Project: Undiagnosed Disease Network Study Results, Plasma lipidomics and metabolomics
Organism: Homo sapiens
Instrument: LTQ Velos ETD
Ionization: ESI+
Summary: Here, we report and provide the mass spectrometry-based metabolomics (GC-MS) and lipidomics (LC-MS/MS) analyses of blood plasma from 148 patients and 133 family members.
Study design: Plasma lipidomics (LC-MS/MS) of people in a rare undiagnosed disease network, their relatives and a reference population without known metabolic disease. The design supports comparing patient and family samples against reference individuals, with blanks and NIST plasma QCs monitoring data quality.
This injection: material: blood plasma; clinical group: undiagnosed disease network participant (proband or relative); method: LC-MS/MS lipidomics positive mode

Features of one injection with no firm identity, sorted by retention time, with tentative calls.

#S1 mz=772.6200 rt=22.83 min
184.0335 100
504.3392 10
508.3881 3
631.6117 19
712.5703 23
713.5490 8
Tentative composition C44H87NO7P+. This scan alone may not settle the call. Some main peaks are unassigned, so the spectrum may be mixed.

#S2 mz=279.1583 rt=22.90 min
149.0233 100 C8H5O3+
Ion C16H23O4+, likely [M+H]+ of C16H22O4; structure open. Class: Benzene and substituted derivatives. (p = 0.85).
Ranked candidates for C16H22O4 [M+H]+: Diisobutyl phthalate, CC(C)COC(=O)c1ccccc1C(=O)OCC(C)C: 10% | Dibutyl phthalate, CCCCOC(=O)c1ccccc1C(=O)OCCCC: 9% | Octyl hydrogen phthalate, CCCCCCCCOC(=O)c1ccccc1C(=O)O: 7% | none of these: 74%

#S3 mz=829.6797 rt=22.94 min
184.0873 100 C13H12O+•
666.8896 6
667.7269 31
705.7170 3
770.7006 4
786.6065 6
811.8149 27
Tentative composition C47H94N2O7P+. This scan alone may not settle the call. (p = 0.65)

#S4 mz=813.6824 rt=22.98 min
184.0510 100 C12H8O2+•
184.9122 4
689.6461 18
753.6295 4
795.7344 15
A weak lead: SM 42:2;O2, C47H93N2O6P, [M+H]+. (p = 0.61)

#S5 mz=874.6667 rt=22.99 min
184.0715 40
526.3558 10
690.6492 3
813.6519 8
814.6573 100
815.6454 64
Tentative composition C52H93NO7P+. This scan alone may not settle the call.

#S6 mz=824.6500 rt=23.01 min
184.0286 100 C8H9O3P+•
763.7084 4
764.6277 28
765.6062 21
824.6396 22
Tentative composition C48H91NO7P+. Class: Glycerophospholipids. This scan alone may not settle the call. (p = 0.86)

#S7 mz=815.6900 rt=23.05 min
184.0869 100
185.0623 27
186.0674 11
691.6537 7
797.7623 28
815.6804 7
Tentative composition C47H94N2O6P+. What was isolated is the M+2 isotope of that ion.

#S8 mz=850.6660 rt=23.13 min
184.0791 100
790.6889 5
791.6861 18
Tentative composition C50H93NO7P+. This scan alone may not settle the call. Some main peaks are unassigned, so the spectrum may be mixed.

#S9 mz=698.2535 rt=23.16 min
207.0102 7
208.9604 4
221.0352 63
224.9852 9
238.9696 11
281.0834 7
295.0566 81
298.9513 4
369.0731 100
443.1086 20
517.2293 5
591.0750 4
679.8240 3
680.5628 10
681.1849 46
Reads as siloxane background ion. This scan alone may not settle the call. (p = 0.93)

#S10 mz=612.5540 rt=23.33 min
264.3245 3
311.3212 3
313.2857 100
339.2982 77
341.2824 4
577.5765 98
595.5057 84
Tentative composition C37H74NO5+. Some main peaks are unassigned, so the spectrum may be mixed.

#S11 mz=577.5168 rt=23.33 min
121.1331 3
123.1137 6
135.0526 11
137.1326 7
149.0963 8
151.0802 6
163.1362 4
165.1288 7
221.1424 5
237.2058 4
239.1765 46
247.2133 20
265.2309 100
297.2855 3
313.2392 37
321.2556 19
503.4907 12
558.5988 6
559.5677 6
Tentative composition C37H69O4+. This scan alone may not settle the call.

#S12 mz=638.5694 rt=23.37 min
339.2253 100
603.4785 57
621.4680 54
Ion formula C39H76NO5+; adduct and structure open. This scan alone may not settle the call. Some main peaks are unassigned, so the spectrum may be mixed.

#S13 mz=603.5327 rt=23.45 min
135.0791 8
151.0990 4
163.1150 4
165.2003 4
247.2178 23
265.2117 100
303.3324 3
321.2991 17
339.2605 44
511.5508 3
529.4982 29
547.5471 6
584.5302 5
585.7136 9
Ion formula C39H71O4+; adduct and structure open. This scan alone may not settle the call. Some main peaks are unassigned, so the spectrum may be mixed.

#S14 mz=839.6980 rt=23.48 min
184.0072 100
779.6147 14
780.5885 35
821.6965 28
Probably SM 44:3;O2, C49H95N2O6P, as [M+H]+. This scan alone may not settle the call. (p = 0.74)

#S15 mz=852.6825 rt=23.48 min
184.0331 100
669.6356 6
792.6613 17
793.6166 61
Tentative composition C50H95NO7P+. This scan alone may not settle the call. Some main peaks are unassigned, so the spectrum may be mixed.

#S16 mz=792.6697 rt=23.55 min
184.0733 3
252.2686 11 C17H34N+
264.2685 100 C18H34N+
282.2789 12 C18H36NO+
614.6235 5 C42H80NO+
667.6191 3
Probably HexCer 42:2;O2, C48H91NO8, as [M+H-H2O]+. (p = 0.82)

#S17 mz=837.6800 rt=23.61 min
146.9818 22 C2H5NaO4P+
632.6343 6 C42H82NO2+
653.6019 6
654.6151 100
778.6077 46 C44H86NNaO6P+ (loss of C3H9N)
837.6813 4 precursor
Probably SM 42:1;O2, C47H95N2O6P, as [M+Na]+. (p = 0.82)

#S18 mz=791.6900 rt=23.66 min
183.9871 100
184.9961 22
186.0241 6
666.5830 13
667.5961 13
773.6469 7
Tentative composition C45H94N2O6P+. What was isolated is the M+2 isotope of that ion.

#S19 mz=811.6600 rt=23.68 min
146.9818 10 C2H5NaO4P+
184.0733 13
627.5881 4
628.5996 60
751.5767 4
752.5928 100 C42H84NNaO6P+ (loss of C3H9N)
811.6658 25 precursor
Probably SM 40:0;O2, C45H93N2O6P, as [M+Na]+. (p = 0.77)

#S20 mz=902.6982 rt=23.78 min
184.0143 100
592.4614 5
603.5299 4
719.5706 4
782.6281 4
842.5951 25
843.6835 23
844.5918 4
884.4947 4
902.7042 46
Tentative composition C54H97NO7P+. This scan alone may not settle the call.

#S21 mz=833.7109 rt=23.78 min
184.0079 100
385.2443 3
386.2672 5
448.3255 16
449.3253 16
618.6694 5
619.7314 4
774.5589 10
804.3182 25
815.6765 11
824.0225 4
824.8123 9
Tentative composition C47H98N2O7P+. This scan alone may not settle the call.

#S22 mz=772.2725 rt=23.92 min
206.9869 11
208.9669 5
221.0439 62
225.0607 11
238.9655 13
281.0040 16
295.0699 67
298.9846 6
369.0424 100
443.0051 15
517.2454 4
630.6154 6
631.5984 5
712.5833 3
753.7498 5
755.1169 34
Reads as siloxane background ion. This scan alone may not settle the call. (p = 0.93)
